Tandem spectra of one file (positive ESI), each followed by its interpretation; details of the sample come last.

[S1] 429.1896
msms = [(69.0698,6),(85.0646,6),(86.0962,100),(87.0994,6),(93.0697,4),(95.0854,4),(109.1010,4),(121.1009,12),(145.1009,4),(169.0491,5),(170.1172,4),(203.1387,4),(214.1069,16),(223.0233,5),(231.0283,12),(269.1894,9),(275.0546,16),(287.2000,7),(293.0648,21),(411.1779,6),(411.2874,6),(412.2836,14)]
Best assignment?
Low-mass fragments fit 121.1009 C9H13+, 86.0962 C5H12N+, 85.0646 C5H9O+, 69.0698 C5H9+. Commonly read as 86.0962 (leucine or isoleucine immonium), though other structures fit. Elutes at 5.4 min.

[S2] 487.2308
msms = [(69.0698,15,"C5H9+"),(93.0697,6,"C7H9+"),(95.0854,8,"C7H11+"),(107.0853,10,"C8H11+"),(109.1011,8,"C8H13+"),(121.1009,12,"C9H13+"),(125.0959,12,"C8H13O+"),(143.1064,19,"C8H15O2+"),(145.0644,12,"C10H9O+"),(163.1113,9,"C11H15O+"),(174.0672,17,"C11H10O2+•"),(175.0748,6,"C11H11O2+"),(218.0932,15,"C13H14O3+•"),(219.1010,21,"C13H15O3+"),(247.0957,8,"C14H15O4+"),(275.0908,8,"C15H15O5+"),(303.0854,9,"C16H15O6+"),(441.2216,21),(445.2937,8),(451.3226,7),(469.3316,7),(487.2319,100,"C27H35O8+ (precursor)")]
Identity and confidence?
Ion formula probably C27H35O8+. Elutes at 5.4 min.

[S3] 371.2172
msms = [(55.0544,31,"C4H7+"),(67.0542,24,"C5H7+"),(69.0698,33,"C5H9+"),(81.0697,35,"C6H9+"),(95.0853,47,"C7H11+"),(97.1010,100,"C7H13+"),(99.0802,20,"C6H11O+"),(109.1010,21,"C8H13+"),(113.0958,30,"C7H13O+"),(123.0801,29,"C8H11O+"),(129.0544,23,"C6H9O3+"),(138.0547,24),(141.0655,30),(141.0904,23,"C8H13O2+"),(142.0860,21),(147.0648,34,"C6H11O4+"),(165.1272,29,"C11H17O+"),(279.2309,23,"C18H31O2+ loss of C3HNaO2"),(282.1692,20),(293.1888,20,"C21H25O+ loss of H7NaO3"),(335.1963,23),(371.2172,43,"C21H32NaO4+ (precursor)")]
Which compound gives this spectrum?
C21H32NaO4+; most likely C21H32O4 as [M+Na]+. No structure assigned. A better scan would help confirm this. Elutes at 5.4 min.

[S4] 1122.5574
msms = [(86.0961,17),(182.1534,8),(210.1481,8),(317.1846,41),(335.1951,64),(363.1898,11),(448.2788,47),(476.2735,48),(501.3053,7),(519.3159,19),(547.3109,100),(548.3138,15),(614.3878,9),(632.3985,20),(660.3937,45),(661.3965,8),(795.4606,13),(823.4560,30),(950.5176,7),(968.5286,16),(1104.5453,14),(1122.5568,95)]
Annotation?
Losses from the precursor: H2O to 1104.5453. Low-mass fragments fit 86.0961 C5H12N+. Commonly read as 86.0961 (leucine or isoleucine immonium), though other structures fit. Elutes at 5.4 min.

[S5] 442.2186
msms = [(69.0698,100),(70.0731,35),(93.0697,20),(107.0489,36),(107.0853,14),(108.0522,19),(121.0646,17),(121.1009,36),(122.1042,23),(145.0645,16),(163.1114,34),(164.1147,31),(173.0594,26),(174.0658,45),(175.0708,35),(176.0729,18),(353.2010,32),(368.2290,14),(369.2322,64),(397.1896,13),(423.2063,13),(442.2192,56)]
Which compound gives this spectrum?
Low-mass fragments fit 163.1114 C11H15O+, 121.1009 C9H13+, 121.0646 C8H9O+, 107.0853 C8H11+, 107.0489 C7H7O+, 93.0697 C7H9+, 69.0698 C5H9+. Elutes at 5.4 min.

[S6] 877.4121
msms = [(69.0698,12,"C5H9+"),(107.0489,5,"C7H7O+"),(121.1008,7,"C9H13+"),(163.1113,11,"C11H15O+"),(173.0592,8,"C11H9O2+"),(174.0671,9),(277.1053,3),(351.1942,8,"C23H27O3+"),(367.2255,14,"C24H31O3+"),(395.1834,4),(439.2100,100,"C26H31O6+"),(440.2135,15)]
Best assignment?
Ion formula probably C52H61O12+. Another ion of the same compound would help confirm this. Elutes at 5.4 min.

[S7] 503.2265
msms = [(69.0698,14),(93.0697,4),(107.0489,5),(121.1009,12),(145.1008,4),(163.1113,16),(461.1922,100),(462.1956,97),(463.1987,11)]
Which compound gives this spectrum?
Low-mass fragments fit 163.1113 C11H15O+, 121.1009 C9H13+, 107.0489 C7H7O+, 69.0698 C5H9+. Elutes at 5.4 min.

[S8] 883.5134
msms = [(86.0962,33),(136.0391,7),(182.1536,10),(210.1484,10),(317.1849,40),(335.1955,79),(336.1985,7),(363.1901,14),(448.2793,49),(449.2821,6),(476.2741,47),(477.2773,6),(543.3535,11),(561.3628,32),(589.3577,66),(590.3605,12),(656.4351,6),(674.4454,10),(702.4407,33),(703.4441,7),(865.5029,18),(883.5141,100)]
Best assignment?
Losses from the precursor: H2O to 865.5029. Low-mass fragments fit 86.0962 C5H12N+. Commonly read as 86.0962 (leucine or isoleucine immonium), though other structures fit. Elutes at 5.4 min.

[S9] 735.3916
msms = [(85.0282,12,"C4H5O2+"),(97.0282,7,"C5H5O2+"),(97.0647,5,"C6H9O+"),(99.0440,4,"C5H7O2+"),(103.0387,13,"C4H7O3+"),(109.0282,5,"C6H5O2+"),(113.0595,4,"C6H9O2+"),(127.0387,28,"C6H7O3+"),(145.0492,12,"C6H9O4+"),(163.0596,5,"C6H11O5+"),(184.0731,4),(251.1787,4),(269.1894,100,"C19H25O+"),(270.1928,12),(353.2462,18,"C24H33O2+"),(393.2777,4,"C27H37O2+"),(411.2882,49,"C27H39O3+"),(412.2914,8),(429.2986,57,"C27H41O4+"),(430.3019,11),(503.2687,13,"C21H43O13+"),(503.7697,7)]
Identity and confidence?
C39H59O13+; most likely C39H58O13 as [M+H]+. No structure assigned. Elutes at 5.5 min.

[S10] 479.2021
msms = [(287.1997,9,"C19H27O2+"),(305.2104,7,"C19H29O3+"),(325.0675,42,"C16H14NaO6+"),(326.0716,4),(341.0986,100,"C17H18NaO6+"),(342.1017,10),(376.2263,8),(437.1837,8),(461.1925,3)]
What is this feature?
Ion formula probably C26H32NaO7+. Another ion of the same compound would help confirm this. Elutes at 5.5 min.

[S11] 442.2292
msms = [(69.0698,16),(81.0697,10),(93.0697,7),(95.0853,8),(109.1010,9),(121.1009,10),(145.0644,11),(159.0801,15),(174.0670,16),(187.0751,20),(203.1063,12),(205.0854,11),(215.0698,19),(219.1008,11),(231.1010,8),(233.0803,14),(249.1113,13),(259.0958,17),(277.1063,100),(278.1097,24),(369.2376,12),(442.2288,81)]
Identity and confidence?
Low-mass fragments fit 121.1009 C9H13+, 109.1010 C8H13+, 95.0853 C7H11+, 93.0697 C7H9+, 81.0697 C6H9+, 69.0698 C5H9+. Elutes at 5.5 min.

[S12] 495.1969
msms = [(57.0701,7,"C4H9+"),(59.0606,4),(69.0698,4,"C5H9+"),(81.0699,3,"C6H9+"),(85.0647,3,"C5H9O+"),(95.0853,3,"C7H11+"),(121.1008,3,"C9H13+"),(137.0596,3,"C8H9O2+"),(137.0961,3,"C9H13O+"),(139.0387,7,"C7H7O3+"),(191.1062,6,"C12H15O2+"),(221.1164,6,"C13H17O3+"),(274.0836,5,"C15H14O5+•"),(275.0911,12,"C15H15O5+"),(287.2009,2,"C19H27O2+"),(359.0727,17,"C16H16NaO8+"),(360.0769,2),(423.1794,3,"C25H27O6+ loss of CH5NaO2"),(451.2133,4),(453.1886,3),(477.1885,5,"C26H30NaO7+ loss of H2O"),(495.1990,100,"C26H32NaO8+ (precursor)")]
Identity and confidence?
Ion formula probably C26H32NaO8+. Elutes at 5.5 min.

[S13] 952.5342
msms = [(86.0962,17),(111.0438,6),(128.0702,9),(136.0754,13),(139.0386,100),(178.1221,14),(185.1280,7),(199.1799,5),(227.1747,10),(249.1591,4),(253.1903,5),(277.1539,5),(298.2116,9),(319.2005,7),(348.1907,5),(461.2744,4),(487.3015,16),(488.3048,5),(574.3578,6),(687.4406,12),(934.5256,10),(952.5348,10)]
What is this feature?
Low-mass fragments fit 139.0386 C7H7O3+, 136.0754 C8H10NO+, 128.0702 C6H10NO2+, 111.0438 C6H7O2+, 86.0962 C5H12N+. Commonly read as 86.0962 (leucine or isoleucine immonium), though other structures fit. Elutes at 5.5 min.

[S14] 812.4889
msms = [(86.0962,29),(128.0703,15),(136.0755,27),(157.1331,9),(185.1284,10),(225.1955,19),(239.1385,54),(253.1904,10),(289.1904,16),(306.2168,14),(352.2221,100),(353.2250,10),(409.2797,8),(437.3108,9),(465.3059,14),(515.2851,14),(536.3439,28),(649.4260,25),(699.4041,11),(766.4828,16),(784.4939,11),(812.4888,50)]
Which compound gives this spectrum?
Losses from the precursor: CO to 784.4939, CH2O2 to 766.4828. Low-mass fragments fit 157.1331 C8H17N2O+, 136.0755 C8H10NO+, 128.0703 C6H10NO2+, 86.0962 C5H12N+. Commonly read as 136.0755 (tyrosine immonium), 86.0962 (leucine or isoleucine immonium), though other structures fit. Elutes at 5.5 min.

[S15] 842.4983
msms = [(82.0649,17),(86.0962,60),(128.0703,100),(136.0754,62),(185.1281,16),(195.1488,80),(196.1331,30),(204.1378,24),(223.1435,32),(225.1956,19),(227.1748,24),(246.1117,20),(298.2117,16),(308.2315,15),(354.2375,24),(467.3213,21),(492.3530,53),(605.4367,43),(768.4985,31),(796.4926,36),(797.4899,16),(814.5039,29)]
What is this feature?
Losses from the precursor: CO to 814.5039, CH2O2 to 796.4926, C2H2O3 to 768.4985. Low-mass fragments fit 136.0754 C8H10NO+, 128.0703 C6H10NO2+, 86.0962 C5H12N+, 82.0649 C5H8N+. Commonly read as 136.0754 (tyrosine immonium), 86.0962 (leucine or isoleucine immonium), though other structures fit. Elutes at 5.5 min.

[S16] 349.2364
msms = [(81.0697,35,"C6H9+"),(85.0646,15,"C5H9O+"),(95.0489,17,"C6H7O+"),(95.0853,23,"C7H11+"),(99.0802,14,"C6H11O+"),(107.0853,11,"C8H11+"),(109.1010,27,"C8H13+"),(121.1009,12,"C9H13+"),(123.0437,34,"C7H7O2+"),(135.1165,10,"C10H15+"),(141.0543,22,"C7H9O3+"),(185.0957,15,"C13H13O+"),(203.1062,16,"C13H15O2+"),(209.1895,25,"C14H25O+"),(221.1165,40,"C13H17O3+"),(251.1631,13,"C15H23O3+ loss of C6H10O"),(295.2048,11,"C21H27O+ loss of 3 H2O"),(303.1582,39),(304.1617,16),(313.2153,27,"C21H29O2+ loss of 2 H2O"),(331.2257,31,"C21H31O3+ loss of H2O"),(349.2362,100,"C21H33O4+ (precursor)")]
What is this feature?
C21H33O4+; most likely C21H32O4 as [M+H]+. No structure assigned. Elutes at 5.5 min.

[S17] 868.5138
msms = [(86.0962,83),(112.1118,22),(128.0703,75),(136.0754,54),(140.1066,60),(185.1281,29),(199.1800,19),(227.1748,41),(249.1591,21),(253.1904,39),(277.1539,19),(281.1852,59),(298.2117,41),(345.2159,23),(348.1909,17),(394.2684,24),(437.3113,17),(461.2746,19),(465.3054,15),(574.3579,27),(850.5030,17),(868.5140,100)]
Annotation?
Losses from the precursor: H2O to 850.5030. Low-mass fragments fit 140.1066 C8H14NO+, 136.0754 C8H10NO+, 128.0703 C6H10NO2+, 112.1118 C7H14N+, 86.0962 C5H12N+. Commonly read as 136.0754 (tyrosine immonium), 86.0962 (leucine or isoleucine immonium), though other structures fit. Elutes at 5.5 min.

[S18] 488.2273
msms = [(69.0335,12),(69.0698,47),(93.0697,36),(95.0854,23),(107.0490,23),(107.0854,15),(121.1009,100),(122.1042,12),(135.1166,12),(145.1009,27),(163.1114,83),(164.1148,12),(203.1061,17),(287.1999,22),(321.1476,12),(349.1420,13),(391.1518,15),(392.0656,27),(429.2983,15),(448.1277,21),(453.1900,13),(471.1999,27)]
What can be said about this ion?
Losses from the precursor: NH3 to 471.1999, H2O + NH3 to 453.1900. Formula candidates: C26H34NO8+, score 0.85. The first would be C26H30O8 as [M+NH4]+. Assuming C26H34NO8+: fragment formulas: 471.1999 C26H31O8+, 453.1900 C26H29O7+, 391.1518 C24H23O5+, 321.1476 C21H21O3+, 287.1999 C19H27O2+, 203.1061 C13H15O2+, 163.1114 C11H15O+, 145.1009 C11H13+, 135.1166 C10H15+, 121.1009 C9H13+, 107.0854 C8H11+, 107.0490 C7H7O+, 95.0854 C7H11+, 93.0697 C7H9+, 69.0698 C5H9+, 69.0335 C4H5O+. Elutes at 5.5 min.

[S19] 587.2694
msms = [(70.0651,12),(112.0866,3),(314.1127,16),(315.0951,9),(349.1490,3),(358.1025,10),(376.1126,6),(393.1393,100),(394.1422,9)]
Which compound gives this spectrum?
Low-mass fragments fit 70.0651 C4H8N+. Formula candidates: C29H39N4O9+, score 0.13. Elutes at 5.5 min.

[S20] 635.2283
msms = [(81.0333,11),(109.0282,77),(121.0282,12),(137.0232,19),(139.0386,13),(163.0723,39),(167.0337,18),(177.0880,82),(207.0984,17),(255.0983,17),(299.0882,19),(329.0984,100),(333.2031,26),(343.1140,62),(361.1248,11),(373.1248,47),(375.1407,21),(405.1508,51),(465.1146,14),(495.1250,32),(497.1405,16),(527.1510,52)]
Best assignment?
Low-mass fragments fit 139.0386 C7H7O3+, 109.0282 C6H5O2+, 81.0333 C5H5O+. Elutes at 5.6 min.

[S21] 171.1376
msms = [(55.0544,15,"C4H7+"),(67.0542,6,"C5H7+"),(69.0698,100,"C5H9+"),(71.0491,7,"C4H7O+"),(71.0854,61,"C5H11+"),(72.0443,39),(79.0541,6,"C6H7+ loss of C4H12O2"),(81.0697,6,"C6H9+ loss of C4H10O2"),(83.0490,12,"C5H7O+ loss of C5H12O"),(83.0853,15,"C6H11+ loss of C4H8O2"),(89.0707,71),(93.0697,10,"C7H9+ loss of C3H10O2"),(95.0854,6,"C7H11+ loss of C3H8O2"),(97.0647,9,"C6H9O+ loss of C4H10O"),(99.0802,57,"C6H11O+ loss of C4H8O"),(111.1165,7,"C8H15+ loss of C2H4O2"),(121.1010,4,"C9H13+ loss of CH6O2"),(130.0497,5),(139.1115,40,"C9H15O+ loss of CH4O"),(148.9766,10),(153.0905,5),(171.1372,100,"C10H19O2+ (precursor)")]
What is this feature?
C10H19O2+; most likely C10H18O2 as [M+H]+. No structure assigned. Elutes at 5.6 min.

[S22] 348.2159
msms = [(81.0698,8,"C6H9+"),(95.0489,4,"C6H7O+"),(95.0854,5,"C7H11+"),(109.1010,6,"C8H13+"),(123.0438,6,"C7H7O2+"),(135.1166,3),(141.0545,4,"C7H9O3+"),(163.1114,5,"C11H15O+"),(181.0492,7,"C9H9O4+"),(185.0959,4),(203.1065,3),(209.1896,4,"C14H25O+"),(221.1160,7,"C13H17O3+"),(239.1427,4,"C17H19O+"),(248.1038,9),(303.1584,100,"C18H23O4+ loss of C2H7N"),(304.1617,13),(313.2154,5),(331.2256,7)]
What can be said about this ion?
Ion formula probably C20H30NO4+. Elutes at 5.6 min.

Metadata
Species named by the depositors: Alternaria
MS platform: Q Exactive
Sample: extract: ethyl acetate; method: C18 reverse phase, positive ESI, Q Exactive
Project: Chemical and Genetic Fungal Diversity
